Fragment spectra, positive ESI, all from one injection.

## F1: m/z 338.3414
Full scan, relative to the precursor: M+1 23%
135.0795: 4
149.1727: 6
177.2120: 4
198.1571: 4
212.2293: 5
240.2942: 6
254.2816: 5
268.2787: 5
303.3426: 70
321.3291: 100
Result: Ion formula probably C22H44NO+. This scan alone may not settle the call. Some main peaks are unassigned, so the spectrum may be mixed. Eluted at 2522 s. CE 35.

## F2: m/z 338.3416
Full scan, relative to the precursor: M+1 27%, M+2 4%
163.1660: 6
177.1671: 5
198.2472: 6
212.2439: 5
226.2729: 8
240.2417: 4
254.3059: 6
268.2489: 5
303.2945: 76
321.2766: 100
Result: Ion formula probably C22H44NO+. This scan alone may not settle the call. Some main peaks are unassigned, so the spectrum may be mixed. Eluted at 2511 s. CE 35.

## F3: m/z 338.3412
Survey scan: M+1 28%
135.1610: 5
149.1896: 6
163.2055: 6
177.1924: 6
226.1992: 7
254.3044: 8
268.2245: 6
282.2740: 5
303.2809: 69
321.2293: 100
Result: Ion formula probably C22H44NO+. This scan alone may not settle the call. Some main peaks are unassigned, so the spectrum may be mixed. Eluted at 2529 s. CE 35.

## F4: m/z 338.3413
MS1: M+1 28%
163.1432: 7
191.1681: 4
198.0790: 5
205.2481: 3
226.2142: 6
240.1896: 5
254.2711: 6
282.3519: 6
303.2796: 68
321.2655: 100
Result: Ion formula probably C22H44NO+. This scan alone may not settle the call. Some main peaks are unassigned, so the spectrum may be mixed. Eluted at 2513 s. CE 35.

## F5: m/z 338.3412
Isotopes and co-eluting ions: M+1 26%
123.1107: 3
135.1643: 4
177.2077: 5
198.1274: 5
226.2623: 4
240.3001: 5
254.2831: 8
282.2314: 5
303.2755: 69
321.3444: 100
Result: Ion formula probably C22H44NO+. This scan alone may not settle the call. Some main peaks are unassigned, so the spectrum may be mixed. Eluted at 2514 s. CE 35.

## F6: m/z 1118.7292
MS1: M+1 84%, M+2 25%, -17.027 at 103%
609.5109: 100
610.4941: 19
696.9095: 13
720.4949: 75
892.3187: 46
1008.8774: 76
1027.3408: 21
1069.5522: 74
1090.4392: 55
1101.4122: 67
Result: Ion formula probably C60H96N9O11+. Another ion of the same compound would help confirm this. Some main peaks are unassigned, so the spectrum may be mixed. Eluted at 2524 s. CE 35.

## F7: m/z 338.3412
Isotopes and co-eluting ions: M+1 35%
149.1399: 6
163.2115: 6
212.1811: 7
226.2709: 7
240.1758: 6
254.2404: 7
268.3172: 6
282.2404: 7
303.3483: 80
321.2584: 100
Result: Ion formula probably C22H44NO+. This scan alone may not settle the call. Some main peaks are unassigned, so the spectrum may be mixed. Eluted at 2525 s. CE 35.

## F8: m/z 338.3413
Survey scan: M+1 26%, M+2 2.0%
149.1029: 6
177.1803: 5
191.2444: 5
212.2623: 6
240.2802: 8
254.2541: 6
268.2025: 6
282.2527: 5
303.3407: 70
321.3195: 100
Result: Ion formula probably C22H44NO+. This scan alone may not settle the call. Eluted at 2520 s. CE 35.

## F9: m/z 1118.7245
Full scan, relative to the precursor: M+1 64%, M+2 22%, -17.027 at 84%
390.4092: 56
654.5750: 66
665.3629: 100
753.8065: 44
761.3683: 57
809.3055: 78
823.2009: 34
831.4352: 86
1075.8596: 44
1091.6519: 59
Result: Ion formula probably C60H96N9O11+. Another ion of the same compound would help confirm this. Eluted at 2526 s. CE 35.
Peaks: 390.4092 C27H52N+

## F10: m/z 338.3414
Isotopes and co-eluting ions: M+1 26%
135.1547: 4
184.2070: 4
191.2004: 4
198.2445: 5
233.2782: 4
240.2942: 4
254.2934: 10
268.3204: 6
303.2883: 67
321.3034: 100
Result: Ion formula probably C22H44NO+. This scan alone may not settle the call. Eluted at 2527 s. CE 35.

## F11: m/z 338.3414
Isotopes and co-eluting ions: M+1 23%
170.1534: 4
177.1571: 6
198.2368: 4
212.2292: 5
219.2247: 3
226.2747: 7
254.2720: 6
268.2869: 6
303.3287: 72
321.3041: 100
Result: Ion formula probably C22H44NO+. This scan alone may not settle the call. Eluted at 2516 s. CE 35.

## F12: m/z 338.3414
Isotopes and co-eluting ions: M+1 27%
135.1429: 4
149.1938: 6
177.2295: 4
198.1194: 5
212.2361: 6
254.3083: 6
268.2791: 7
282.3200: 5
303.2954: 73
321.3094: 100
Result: Ion formula probably C22H44NO+. This scan alone may not settle the call. Some main peaks are unassigned, so the spectrum may be mixed. Eluted at 2518 s. CE 35.

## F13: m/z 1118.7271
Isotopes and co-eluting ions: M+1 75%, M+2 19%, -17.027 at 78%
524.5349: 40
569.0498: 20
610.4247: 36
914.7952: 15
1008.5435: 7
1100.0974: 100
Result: Ion formula probably C60H96N9O11+. Another ion of the same compound would help confirm this. Some main peaks are unassigned, so the spectrum may be mixed. Eluted at 2529 s. CE 35.

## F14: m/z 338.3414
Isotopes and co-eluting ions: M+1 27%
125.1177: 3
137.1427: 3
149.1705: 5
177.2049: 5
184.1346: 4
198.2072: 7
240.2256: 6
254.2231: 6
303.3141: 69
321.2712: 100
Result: Ion formula probably C22H44NO+. This scan alone may not settle the call. Some main peaks are unassigned, so the spectrum may be mixed. Eluted at 2523 s. CE 35.

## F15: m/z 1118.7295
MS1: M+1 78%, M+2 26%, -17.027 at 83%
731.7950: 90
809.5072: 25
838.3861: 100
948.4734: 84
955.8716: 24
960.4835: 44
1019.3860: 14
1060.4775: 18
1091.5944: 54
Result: Ion formula probably C60H96N9O11+. Another ion of the same compound would help confirm this. Some main peaks are unassigned, so the spectrum may be mixed. Eluted at 2527 s. CE 35.

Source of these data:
Study organism: Brassica oleracea var. capitata
Mass spectrometer: LTQ-FT (Thermo Fisher Scientific)
This injection: cultivar: Kanpachi; organism: Brassica oleracea var. capitata; tissue: leaf
Data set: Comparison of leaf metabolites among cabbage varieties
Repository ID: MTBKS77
